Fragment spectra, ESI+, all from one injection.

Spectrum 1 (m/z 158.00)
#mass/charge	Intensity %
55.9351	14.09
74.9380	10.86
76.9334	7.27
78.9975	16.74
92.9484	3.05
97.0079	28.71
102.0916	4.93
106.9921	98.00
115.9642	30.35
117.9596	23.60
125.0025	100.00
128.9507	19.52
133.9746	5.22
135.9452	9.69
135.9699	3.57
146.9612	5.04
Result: Reads as inorganic or metal-containing ion. This scan alone may not settle the call. Elutes at 5.0 min.

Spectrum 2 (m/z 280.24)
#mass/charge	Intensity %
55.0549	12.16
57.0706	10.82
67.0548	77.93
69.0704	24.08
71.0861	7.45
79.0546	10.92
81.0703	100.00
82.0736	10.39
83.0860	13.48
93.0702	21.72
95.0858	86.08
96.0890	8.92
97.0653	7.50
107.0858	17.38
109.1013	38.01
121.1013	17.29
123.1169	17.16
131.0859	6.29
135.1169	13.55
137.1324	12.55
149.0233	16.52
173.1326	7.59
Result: Low-mass fragments fit 137.1324 C10H17+, 135.1169 C10H15+, 123.1169 C9H15+, 109.1013 C8H13+, 107.0858 C8H11+, 97.0653 C6H9O+, 95.0858 C7H11+, 93.0702 C7H9+, 83.0860 C6H11+, 81.0703 C6H9+, 79.0546 C6H7+, 71.0861 C5H11+, 69.0704 C5H9+, 67.0548 C5H7+, 55.0549 C4H7+. Elutes at 5.0 min.

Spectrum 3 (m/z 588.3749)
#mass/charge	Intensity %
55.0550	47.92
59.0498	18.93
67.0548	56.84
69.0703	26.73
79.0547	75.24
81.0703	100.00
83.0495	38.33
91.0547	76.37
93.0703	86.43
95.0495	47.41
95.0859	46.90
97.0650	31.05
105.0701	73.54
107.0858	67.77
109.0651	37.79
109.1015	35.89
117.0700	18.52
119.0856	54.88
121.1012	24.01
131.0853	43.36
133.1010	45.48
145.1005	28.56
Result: Low-mass fragments fit 133.1010 C10H13+, 131.0853 C10H11+, 119.0856 C9H11+, 117.0700 C9H9+, 109.1015 C8H13+, 109.0651 C7H9O+, 107.0858 C8H11+, 105.0701 C8H9+, 97.0650 C6H9O+, 95.0859 C7H11+, 95.0495 C6H7O+, 93.0703 C7H9+, 91.0547 C7H7+, 83.0495 C5H7O+, 81.0703 C6H9+, 79.0547 C6H7+, 69.0703 C5H9+, 67.0548 C5H7+, 59.0498 C3H7O+. Commonly read as 91.0547 (benzyl or tropylium), though other structures fit. Elutes at 5.0 min.

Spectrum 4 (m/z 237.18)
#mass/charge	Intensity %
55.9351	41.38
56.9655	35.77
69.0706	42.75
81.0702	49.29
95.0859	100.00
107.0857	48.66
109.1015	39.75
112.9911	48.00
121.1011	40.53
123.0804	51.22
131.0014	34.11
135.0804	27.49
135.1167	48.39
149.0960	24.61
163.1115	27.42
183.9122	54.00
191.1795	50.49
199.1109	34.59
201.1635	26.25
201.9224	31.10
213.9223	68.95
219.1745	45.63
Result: Unassigned. Elutes at 5.0 min.

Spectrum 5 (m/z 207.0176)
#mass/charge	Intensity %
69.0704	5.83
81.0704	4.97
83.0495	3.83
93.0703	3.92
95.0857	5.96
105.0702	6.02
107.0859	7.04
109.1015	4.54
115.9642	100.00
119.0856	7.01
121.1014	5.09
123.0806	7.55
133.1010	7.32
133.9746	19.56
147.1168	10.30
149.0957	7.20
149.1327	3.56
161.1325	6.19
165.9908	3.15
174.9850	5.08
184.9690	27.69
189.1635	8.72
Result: Unknown. Elutes at 5.0 min.

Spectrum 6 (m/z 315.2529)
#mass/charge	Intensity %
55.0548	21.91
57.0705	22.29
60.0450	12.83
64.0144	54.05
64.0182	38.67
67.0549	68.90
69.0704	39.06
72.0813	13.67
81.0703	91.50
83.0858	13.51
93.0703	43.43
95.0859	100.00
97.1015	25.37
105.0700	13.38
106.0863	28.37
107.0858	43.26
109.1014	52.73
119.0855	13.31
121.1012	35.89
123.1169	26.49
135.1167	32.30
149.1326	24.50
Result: Low-mass fragments fit 123.1169 C9H15+, 109.1014 C8H13+, 107.0858 C8H11+, 106.0863 C4H12NO2+, 105.0700 C8H9+, 97.1015 C7H13+, 95.0859 C7H11+, 93.0703 C7H9+, 83.0858 C6H11+, 81.0703 C6H9+, 72.0813 C4H10N+, 69.0704 C5H9+, 64.0182 C4H2N+, 60.0450 C2H6NO+, 57.0705 C4H9+, 55.0548 C4H7+. Elutes at 5.0 min.

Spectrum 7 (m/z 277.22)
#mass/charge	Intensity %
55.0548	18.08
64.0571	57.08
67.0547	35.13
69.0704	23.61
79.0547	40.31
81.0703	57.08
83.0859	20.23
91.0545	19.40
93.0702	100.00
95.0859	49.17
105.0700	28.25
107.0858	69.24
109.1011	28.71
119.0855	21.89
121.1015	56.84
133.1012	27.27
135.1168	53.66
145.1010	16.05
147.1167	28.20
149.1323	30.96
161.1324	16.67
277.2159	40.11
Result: Low-mass fragments fit 69.0704 C5H9+, 67.0547 C5H7+, 55.0548 C4H7+. Elutes at 5.0 min.

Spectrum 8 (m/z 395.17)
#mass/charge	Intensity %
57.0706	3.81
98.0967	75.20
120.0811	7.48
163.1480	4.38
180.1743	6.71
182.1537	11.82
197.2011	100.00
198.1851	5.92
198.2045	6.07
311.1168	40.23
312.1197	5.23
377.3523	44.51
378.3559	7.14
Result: Low-mass fragments fit 120.0811 C8H10N+, 98.0967 C6H12N+. Elutes at 5.0 min.

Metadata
Species: Euphorbiaceae
Mass spectrometer: Q-Exactive Plus
Preparation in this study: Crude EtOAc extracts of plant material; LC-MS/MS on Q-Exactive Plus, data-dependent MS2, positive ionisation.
Extract: ethyl acetate
Method: Q-Exactive Plus, ddMS2, positive mode
Material: plant crude extract
Setting: New Caledonia
Title: New Caledonian Euphorbiaceae part2
Repository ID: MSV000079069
